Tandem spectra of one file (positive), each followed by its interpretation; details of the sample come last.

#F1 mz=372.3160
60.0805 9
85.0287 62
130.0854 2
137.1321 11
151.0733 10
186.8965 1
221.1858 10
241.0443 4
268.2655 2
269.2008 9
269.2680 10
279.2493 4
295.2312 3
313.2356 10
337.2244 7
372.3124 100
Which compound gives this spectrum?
Best ion formula, uncertain: C21H42NO4+. Class: Fatty Acyls. Estimated probability 0.78. It comes off at 3.1 min.
Peak formulas, by exact mass: 372.3124 C21H42NO4+ (precursor); 313.2356 C18H33O4+ (loss of C3H9N); 137.1321 C10H17+; 85.0287 C4H5O2+; 60.0805 C3H10N+

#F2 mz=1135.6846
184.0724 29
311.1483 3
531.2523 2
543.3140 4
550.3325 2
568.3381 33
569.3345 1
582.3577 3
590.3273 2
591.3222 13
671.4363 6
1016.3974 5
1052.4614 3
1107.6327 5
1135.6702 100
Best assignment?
Best ion formula, uncertain: C60H101N2O14P2+. It comes off at 3.3 min.

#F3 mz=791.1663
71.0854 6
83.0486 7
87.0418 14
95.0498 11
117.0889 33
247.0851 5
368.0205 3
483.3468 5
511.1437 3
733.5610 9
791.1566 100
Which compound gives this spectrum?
Best ion formula, uncertain: C40H32NaO16+. Another ion of the same compound would help confirm this. It comes off at 2.9 min.

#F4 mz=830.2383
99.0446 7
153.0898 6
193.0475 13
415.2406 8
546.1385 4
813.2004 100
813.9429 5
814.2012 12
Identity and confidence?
[M+NH4]+ of C42H36O17; best candidate, uncertain: O=C1OCCOCCOC(=O)c2ccc(cc2)C(=O)OCCOC(=O)c2ccc(cc2)C(=O)OCCOC(=O)c2ccc(cc2)C(=O)OCCOC(=O)c2ccc1cc2. Estimated probability 0.52. It comes off at 2.8 min.
Peak formulas, by exact mass: 813.2004 C42H37O17+ (loss of NH3); 415.2406 C32H31+; 153.0898 C9H13O2+; 99.0446 C5H7O2+
Ranked candidates for C42H36O17 [M+NH4]+: O=C1OCCOCCOC(=O)c2ccc(cc2)C(=O)OCCOC(=O)c2ccc(cc2)C(=O)OCCOC(=O)c2ccc(cc2)C(=O)OCCOC(=O)c2ccc1cc2 (52%); other (48%)

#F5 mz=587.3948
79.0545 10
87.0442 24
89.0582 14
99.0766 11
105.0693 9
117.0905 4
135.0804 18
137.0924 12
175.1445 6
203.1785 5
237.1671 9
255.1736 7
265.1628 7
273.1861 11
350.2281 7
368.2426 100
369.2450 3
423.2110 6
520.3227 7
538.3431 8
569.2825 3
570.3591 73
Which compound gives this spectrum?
Fragments with one fitting formula: 105.0693 C8H9+, 87.0442 C4H7O2+, 79.0545 C6H7+. It comes off at 3.2 min.

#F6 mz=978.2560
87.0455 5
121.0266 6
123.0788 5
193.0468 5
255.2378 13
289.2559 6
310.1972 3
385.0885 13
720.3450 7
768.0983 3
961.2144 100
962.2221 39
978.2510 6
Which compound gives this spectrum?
Likely O=C1OCCOC(=O)c2ccc(cc2)C(=O)OCCOC(=O)c2ccc(cc2)C(=O)OCCOC(=O)c2ccc(cc2)C(=O)OCCOC(=O)c2ccc(cc2)C(=O)OCCOC(=O)c2ccc1cc2 (C50H40O20, [M+NH4]+). Estimated probability 0.77. It comes off at 2.9 min.
Peak formulas, by exact mass: 978.2510 C50H44NO20+ (precursor); 962.2221 C50H42O20+•; 961.2144 C50H41O20+ (loss of NH3)
Ranked candidates for C50H40O20 [M+NH4]+: O=C1OCCOC(=O)c2ccc(cc2)C(=O)OCCOC(=O)c2ccc(cc2)C(=O)OCCOC(=O)c2ccc(cc2)C(=O)OCCOC(=O)c2ccc(cc2)C(=O)OCCOC(=O)c2ccc1cc2 (77%); other (23%)

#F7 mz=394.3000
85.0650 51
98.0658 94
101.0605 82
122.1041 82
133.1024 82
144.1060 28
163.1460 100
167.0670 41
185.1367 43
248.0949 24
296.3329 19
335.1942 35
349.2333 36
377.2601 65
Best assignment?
Best ion formula, uncertain: C23H40NO4+. This scan alone may not settle the call. It comes off at 2.8 min.

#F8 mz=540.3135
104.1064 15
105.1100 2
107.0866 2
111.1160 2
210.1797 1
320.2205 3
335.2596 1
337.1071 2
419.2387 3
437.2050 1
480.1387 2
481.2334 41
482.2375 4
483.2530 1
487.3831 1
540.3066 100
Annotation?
C26H48NNaO7P+; most likely C26H48NO7P as [M+Na]+. No structure assigned. Class: Glycerophospholipids. Estimated probability 0.95. It comes off at 3.2 min.
Peak formulas, by exact mass: 540.3066 C26H48NNaO7P+ (precursor); 481.2334 C23H39NaO7P+ (loss of C3H9N); 111.1160 C8H15+; 104.1064 C5H14NO+

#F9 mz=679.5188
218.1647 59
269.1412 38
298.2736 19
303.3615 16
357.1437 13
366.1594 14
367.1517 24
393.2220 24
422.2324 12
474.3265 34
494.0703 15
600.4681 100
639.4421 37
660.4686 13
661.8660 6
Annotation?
Best ion formula, uncertain: C40H71O8+. This scan alone may not settle the call. It comes off at 3.1 min.

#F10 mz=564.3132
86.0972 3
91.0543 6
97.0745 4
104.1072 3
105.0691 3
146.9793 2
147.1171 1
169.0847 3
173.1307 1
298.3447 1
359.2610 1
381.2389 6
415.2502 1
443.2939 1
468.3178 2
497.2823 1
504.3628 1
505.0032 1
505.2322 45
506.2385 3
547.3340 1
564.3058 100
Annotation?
Tentatively the lipid LPC 20:5 (C28H48NO7P, [M+Na]+). Estimated probability 0.69. It comes off at 3.1 min.
Peak formulas, by exact mass: 564.3058 C28H48NNaO7P+ (precursor); 505.2322 C25H39NaO7P+ (loss of C3H9N); 169.0847 C9H13O3+; 105.0691 C8H9+; 104.1072 C5H14NO+; 91.0543 C7H7+; 86.0972 C5H12N+

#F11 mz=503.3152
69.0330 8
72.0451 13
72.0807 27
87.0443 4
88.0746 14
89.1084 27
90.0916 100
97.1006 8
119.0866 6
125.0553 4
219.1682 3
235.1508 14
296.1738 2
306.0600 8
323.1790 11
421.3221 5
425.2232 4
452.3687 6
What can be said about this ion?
Fragments with one fitting formula: 97.1006 C7H13+, 90.0916 C4H12NO+, 88.0746 C4H10NO+, 72.0807 C4H10N+, 72.0451 C3H6NO+. It comes off at 2.7 min.

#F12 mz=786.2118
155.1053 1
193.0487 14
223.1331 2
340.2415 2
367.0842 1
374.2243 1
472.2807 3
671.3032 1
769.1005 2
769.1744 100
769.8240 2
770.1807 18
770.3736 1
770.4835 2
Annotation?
Likely O=C1OCCOC(=O)c2ccc(cc2)C(=O)OCCOC(=O)c2ccc(cc2)C(=O)OCCOC(=O)c2ccc(cc2)C(=O)OCCOC(=O)c2ccc1cc2 (C40H32O16, [M+NH4]+). Estimated probability 0.71. It comes off at 2.9 min.
Peak formulas, by exact mass: 769.1744 C40H33O16+ (loss of NH3); 193.0487 C10H9O4+
Ranked candidates for C40H32O16 [M+NH4]+: O=C1OCCOC(=O)c2ccc(cc2)C(=O)OCCOC(=O)c2ccc(cc2)C(=O)OCCOC(=O)c2ccc(cc2)C(=O)OCCOC(=O)c2ccc1cc2 (71%); other (29%)

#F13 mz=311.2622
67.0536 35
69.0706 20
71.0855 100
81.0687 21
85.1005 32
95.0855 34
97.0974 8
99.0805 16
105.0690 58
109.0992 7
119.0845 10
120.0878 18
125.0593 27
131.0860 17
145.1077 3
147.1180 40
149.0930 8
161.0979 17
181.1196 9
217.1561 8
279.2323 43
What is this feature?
Best ion formula, uncertain: C19H35O3+. This scan alone may not settle the call. Estimated probability 0.90. It comes off at 3.1 min.
Peak formulas, by exact mass: 279.2323 C18H31O2+ (loss of CH4O); 131.0860 C10H11+; 125.0593 C7H9O2+; 119.0845 C9H11+; 105.0690 C8H9+; 99.0805 C6H11O+; 95.0855 C7H11+; 85.1005 C6H13+; 71.0855 C5H11+; 69.0706 C5H9+; 67.0536 C5H7+

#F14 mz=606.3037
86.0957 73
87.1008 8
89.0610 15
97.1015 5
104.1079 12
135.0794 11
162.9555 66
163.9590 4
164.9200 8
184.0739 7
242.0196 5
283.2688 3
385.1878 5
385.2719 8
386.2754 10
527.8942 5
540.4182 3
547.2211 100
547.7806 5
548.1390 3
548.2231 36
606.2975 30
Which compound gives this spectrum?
Fragments with one fitting formula: 104.1079 C5H14NO+, 97.1015 C7H13+, 86.0957 C5H12N+. It comes off at 3.3 min.

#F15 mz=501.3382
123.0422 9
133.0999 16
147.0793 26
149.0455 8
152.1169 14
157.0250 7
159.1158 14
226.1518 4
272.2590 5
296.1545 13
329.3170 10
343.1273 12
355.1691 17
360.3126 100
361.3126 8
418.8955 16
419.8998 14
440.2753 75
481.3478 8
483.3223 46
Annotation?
Losses from the precursor: H2O to 483.3223, C2H8NO4P to 360.3126. It comes off at 3.0 min.

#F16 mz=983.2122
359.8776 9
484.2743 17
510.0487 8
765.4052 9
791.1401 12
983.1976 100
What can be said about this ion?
The ion is C50H40NaO20+. Another ion of the same compound would help confirm this. It comes off at 2.9 min.

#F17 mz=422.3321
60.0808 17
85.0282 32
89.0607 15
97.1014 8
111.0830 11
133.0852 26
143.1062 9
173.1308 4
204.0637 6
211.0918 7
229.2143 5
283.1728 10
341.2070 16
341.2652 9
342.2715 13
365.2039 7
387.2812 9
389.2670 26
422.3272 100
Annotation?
Best ion formula, uncertain: C25H44NO4+. This scan alone may not settle the call. It comes off at 3.1 min.

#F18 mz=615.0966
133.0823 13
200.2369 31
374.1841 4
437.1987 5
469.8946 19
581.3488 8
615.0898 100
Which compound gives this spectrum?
Best ion formula, uncertain: C30H24KO12+. Another ion of the same compound would help confirm this. It comes off at 2.7 min.

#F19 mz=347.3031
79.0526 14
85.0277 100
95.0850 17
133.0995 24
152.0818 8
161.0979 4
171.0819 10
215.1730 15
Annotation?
Fragments with one fitting formula: 95.0850 C7H11+, 85.0277 C4H5O2+. It comes off at 2.8 min.

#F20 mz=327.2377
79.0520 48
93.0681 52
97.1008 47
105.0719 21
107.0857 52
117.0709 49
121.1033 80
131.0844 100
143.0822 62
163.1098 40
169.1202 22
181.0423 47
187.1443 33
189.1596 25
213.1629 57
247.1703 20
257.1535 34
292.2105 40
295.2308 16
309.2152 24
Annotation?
Fragments with one fitting formula: 107.0857 C8H11+, 97.1008 C7H13+. It comes off at 3.2 min.

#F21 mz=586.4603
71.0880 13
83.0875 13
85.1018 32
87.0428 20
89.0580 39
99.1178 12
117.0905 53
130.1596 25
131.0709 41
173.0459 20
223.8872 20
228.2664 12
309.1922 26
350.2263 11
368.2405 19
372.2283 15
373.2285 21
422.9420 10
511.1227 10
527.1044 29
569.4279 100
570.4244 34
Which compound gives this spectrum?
Best ion formula, uncertain: C29H64NO10+. This scan alone may not settle the call. Estimated probability 0.78. It comes off at 3.2 min.
Peak formulas, by exact mass: 570.4244 C28H60NO10+ (loss of CH4); 569.4279 C29H61O10+ (loss of NH3); 309.1922 C14H29O7+; 131.0709 C6H11O3+; 117.0905 C6H13O2+; 99.1178 C7H15+; 85.1018 C6H13+

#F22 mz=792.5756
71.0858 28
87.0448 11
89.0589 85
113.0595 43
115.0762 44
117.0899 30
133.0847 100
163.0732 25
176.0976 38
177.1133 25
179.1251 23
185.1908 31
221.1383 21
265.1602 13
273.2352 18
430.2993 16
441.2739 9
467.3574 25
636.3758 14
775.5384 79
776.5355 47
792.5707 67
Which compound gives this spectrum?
Best ion formula, uncertain: C38H82NO15+. Estimated probability 0.59. It comes off at 3.0 min.
Peak formulas, by exact mass: 792.5707 C38H82NO15+ (precursor); 776.5355 C37H78NO15+ (loss of CH4); 775.5384 C38H79O15+ (loss of NH3); 636.3758 C27H58NO15+; 467.3574 C24H51O8+; 265.1602 C19H21O+; 221.1383 C10H21O5+; 185.1908 C12H25O+; 133.0847 C6H13O3+; 117.0899 C6H13O2+; 115.0762 C6H11O2+; 113.0595 C6H9O2+; 89.0589 C4H9O2+; 87.0448 C4H7O2+; 71.0858 C5H11+

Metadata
Instrument: 6560 Q-TOF LC/MS
Study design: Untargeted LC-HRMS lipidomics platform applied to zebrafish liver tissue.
Sample metadata: run type: pooled QC
Project: Lipidomics of zebrafish liver tissues
